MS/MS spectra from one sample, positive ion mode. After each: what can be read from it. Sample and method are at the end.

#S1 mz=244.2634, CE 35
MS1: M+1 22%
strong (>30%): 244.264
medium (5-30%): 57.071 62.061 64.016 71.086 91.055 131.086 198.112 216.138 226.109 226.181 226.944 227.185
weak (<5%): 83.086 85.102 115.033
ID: Likely formula C15H33NO ([M+H]+, ion C15H34NO+). It comes off at 4.2 min.

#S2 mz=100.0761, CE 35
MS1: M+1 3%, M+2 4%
strong (>30%): 100.076 [C5H10NO+ precursor]
medium (5-30%): 72.045 [C3H6NO+]
weak (<5%): 55.055 [C4H7+] 58.030 [C2H4NO+] 69.034 [C4H5O+] 82.066 [C5H8N+] 83.050 [C5H7O+] 83.086 86.017 86.020
ID: Likely formula C5H9NO ([M+H]+, ion C5H10NO+). (p = 0.86). It comes off at 4.5 min.
Chance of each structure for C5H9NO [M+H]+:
  16% Butyl isocyanate, CCCCN=C=O
  7% 4-ethylazetidin-2-one, CCC1CC(=O)N1
  77% none of these

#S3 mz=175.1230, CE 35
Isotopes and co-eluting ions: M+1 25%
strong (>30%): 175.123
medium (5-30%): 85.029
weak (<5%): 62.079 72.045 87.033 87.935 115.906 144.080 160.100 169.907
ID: Best ion formula, uncertain: C11H15N2+. This scan alone may not settle the call. It comes off at 4.5 min.

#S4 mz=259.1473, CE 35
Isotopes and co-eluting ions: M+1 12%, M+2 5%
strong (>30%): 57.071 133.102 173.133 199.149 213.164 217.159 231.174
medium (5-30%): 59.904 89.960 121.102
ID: By mass alone: 133.102 C10H13+, 121.102 C9H13+. It comes off at 4.7 min.

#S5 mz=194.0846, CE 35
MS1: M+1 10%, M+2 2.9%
strong (>30%): 72.082 [C4H10N+] 194.085 [C7H16NO3S+ precursor]
medium (5-30%): 71.074 123.011 [C3H7O3S+] 135.044 141.022 147.080
weak (<5%): 58.066 [C3H8N+]
ID: Best ion formula, uncertain: C7H16NO3S+. (p = 0.77). It comes off at 4.3 min.

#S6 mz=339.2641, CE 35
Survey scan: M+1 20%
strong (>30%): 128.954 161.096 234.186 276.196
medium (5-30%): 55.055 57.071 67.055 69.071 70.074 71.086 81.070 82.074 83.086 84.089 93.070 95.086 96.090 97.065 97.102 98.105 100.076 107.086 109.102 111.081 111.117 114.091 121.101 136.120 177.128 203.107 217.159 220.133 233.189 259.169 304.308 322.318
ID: By mass alone: 161.096 C11H13O+, 121.101 C9H13+, 114.091 C6H12NO+, 111.117 C8H15+, 111.081 C7H11O+, 109.102 C8H13+, 107.086 C8H11+, 100.076 C5H10NO+, 97.102 C7H13+, 97.065 C6H9O+, 95.086 C7H11+, 93.070 C7H9+, 83.086 C6H11+, 81.070 C6H9+, 71.086 C5H11+. It comes off at 4.6 min.

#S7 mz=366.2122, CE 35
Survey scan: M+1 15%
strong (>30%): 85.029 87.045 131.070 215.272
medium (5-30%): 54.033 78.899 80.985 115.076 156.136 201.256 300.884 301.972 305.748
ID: Ion formula C16H32NO8+; adduct and structure open. This scan alone may not settle the call. It comes off at 4.4 min.

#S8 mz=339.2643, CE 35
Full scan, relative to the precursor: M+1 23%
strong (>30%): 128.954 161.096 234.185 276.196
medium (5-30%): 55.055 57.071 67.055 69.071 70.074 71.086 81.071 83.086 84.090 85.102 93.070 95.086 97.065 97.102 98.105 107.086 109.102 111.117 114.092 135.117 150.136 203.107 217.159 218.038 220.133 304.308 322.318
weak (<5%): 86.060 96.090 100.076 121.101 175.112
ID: By mass alone: 135.117 C10H15+, 114.092 C6H12NO+, 111.117 C8H15+, 109.102 C8H13+, 107.086 C8H11+, 97.102 C7H13+, 97.065 C6H9O+, 95.086 C7H11+, 93.070 C7H9+, 85.102 C6H13+, 83.086 C6H11+, 81.071 C6H9+. It comes off at 4.2 min.

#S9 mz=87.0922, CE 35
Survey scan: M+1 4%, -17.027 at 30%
strong (>30%): 70.066 [C4H8N+]
medium (5-30%): 87.092 [C4H11N2+ precursor]
weak (<5%): 53.039 58.066
ID: Likely formula C4H10N2 ([M+H]+, ion C4H11N2+). (p = 0.87). It comes off at 4.5 min.

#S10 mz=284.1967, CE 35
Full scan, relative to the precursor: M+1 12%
strong (>30%): 239.139 [C12H19N2O3+]
medium (5-30%): 85.090 125.860 128.955 134.005 156.955 161.077 188.916 193.134 [C11H17N2O+] 218.806 218.818 221.129 [C12H17N2O2+] 267.170 [C14H23N2O3+] 276.886 284.199 [C14H26N3O3+ precursor]
ID: Best ion formula, uncertain: C14H26N3O3+. This scan alone may not settle the call. (p = 0.70). It comes off at 4.6 min.

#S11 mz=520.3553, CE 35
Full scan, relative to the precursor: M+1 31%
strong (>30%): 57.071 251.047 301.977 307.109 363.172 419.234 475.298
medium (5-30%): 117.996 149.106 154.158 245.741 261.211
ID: Best ion formula, uncertain: C30H51NO4P+. It comes off at 4.5 min.

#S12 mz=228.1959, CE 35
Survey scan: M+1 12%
strong (>30%): 67.055 [C5H7+] 81.071 [C6H9+] 83.086 [C6H11+] 95.086 [C7H11+] 97.102 [C7H13+] 109.102 [C8H13+] 141.001 170.027 175.148 [C13H19+] 193.159 [C13H21O+] 228.196 [C13H26NO2+ precursor]
medium (5-30%): 55.055 [C4H7+] 69.071 [C5H9+] 71.050 [C4H7O+] 93.071 [C7H9+] 95.050 [C6H7O+] 97.065 [C6H9O+] 105.070 [C8H9+] 107.086 [C8H11+] 119.086 [C9H11+] 128.954 133.101 [C10H13+] 137.097 147.117 [C11H15+] 149.133 [C11H17+] 165.191 166.160 [C11H20N+] 172.043 172.883 210.113 211.170 [C13H23O2+] 212.165 [C12H22NO2+] 218.028 218.041
ID: Likely formula C13H25NO2 ([M+H]+, ion C13H26NO2+). (p = 0.72). It comes off at 4.4 min.
Chance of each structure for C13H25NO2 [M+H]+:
  33% 13-aminotridec-8-enoic acid, NCCCCC=CCCCCCCC(=O)O
  67% none of these

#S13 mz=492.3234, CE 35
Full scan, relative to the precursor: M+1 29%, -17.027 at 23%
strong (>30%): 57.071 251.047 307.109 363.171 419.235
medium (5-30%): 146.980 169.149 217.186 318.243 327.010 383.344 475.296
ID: Likely formula C28H43O4P ([M+NH4]+, ion C28H47NO4P+). It comes off at 4.4 min.

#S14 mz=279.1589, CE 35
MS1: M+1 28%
strong (>30%): 149.023 [C8H5O3+]
medium (5-30%): 52.051 74.914 80.074 141.157 152.138 175.085 207.908 255.979
ID: Likely formula C16H22O4 ([M+H]+, ion C16H23O4+). Likely class: Benzene and substituted derivatives. (p = 0.70). It comes off at 4.6 min.
Chance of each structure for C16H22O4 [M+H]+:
  18% Octyl hydrogen phthalate, CCCCCCCCOC(=O)c1ccccc1C(=O)O
  5% Diisobutyl phthalate, CC(C)COC(=O)c1ccccc1C(=O)OCC(C)C
  4% Dibutyl phthalate, CCCCOC(=O)c1ccccc1C(=O)OCCCC
  73% none of these

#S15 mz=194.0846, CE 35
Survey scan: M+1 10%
strong (>30%): 72.082 [C4H10N+] 194.085 [C7H16NO3S+ precursor]
medium (5-30%): 71.074 123.011 [C3H7O3S+] 135.044 147.081
weak (<5%): 58.066 [C3H8N+] 141.022
ID: Best ion formula, uncertain: C7H16NO3S+. (p = 0.77). It comes off at 4.7 min.

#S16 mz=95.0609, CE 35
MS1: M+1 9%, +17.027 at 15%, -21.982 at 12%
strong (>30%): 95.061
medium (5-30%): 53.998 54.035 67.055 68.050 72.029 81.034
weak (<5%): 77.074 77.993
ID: Losses from the precursor: HCN to 68.050. By mass alone: 68.050 C4H6N+. It comes off at 4.7 min.

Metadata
Instrument: Q Exactive
Preparation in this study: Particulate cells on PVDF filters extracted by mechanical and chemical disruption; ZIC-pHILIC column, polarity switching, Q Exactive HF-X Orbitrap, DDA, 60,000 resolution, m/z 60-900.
Run type: standard
Material: standard mix of compounds in water
Method: HILIC positive mode DDA
Run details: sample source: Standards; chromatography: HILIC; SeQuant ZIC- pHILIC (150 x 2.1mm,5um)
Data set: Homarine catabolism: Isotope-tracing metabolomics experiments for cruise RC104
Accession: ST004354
